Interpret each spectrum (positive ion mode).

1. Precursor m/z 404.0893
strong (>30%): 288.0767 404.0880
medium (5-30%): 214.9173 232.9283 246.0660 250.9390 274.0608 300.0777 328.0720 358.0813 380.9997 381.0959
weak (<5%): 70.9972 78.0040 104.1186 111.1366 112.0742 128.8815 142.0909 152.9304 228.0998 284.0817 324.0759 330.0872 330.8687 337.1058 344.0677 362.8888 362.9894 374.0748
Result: Precursor loses C2H4O2 to 344.0677. Low-mass fragments fit 104.1186 C4H14N3+. Formula: undetermined. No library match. CE 20.

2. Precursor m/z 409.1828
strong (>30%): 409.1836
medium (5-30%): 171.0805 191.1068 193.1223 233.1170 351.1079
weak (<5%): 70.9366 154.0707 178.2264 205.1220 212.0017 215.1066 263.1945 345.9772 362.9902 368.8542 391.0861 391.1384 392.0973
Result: Ion formula probably C16H34KO9+. This ion alone may not settle the call. CE 20.

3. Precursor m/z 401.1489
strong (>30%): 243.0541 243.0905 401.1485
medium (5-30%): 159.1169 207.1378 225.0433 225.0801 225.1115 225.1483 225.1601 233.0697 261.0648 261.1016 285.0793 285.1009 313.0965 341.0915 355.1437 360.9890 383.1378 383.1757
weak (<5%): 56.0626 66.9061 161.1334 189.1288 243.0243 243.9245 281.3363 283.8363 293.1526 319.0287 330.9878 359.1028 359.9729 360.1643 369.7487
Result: Precursor loses H2O to 383.1378, CH2O2 to 355.1437. Low-mass fragments fit 159.1169 C12H15+. Formula: undetermined. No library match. CE 20.

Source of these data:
Species named by the depositors: Homo sapiens
Title: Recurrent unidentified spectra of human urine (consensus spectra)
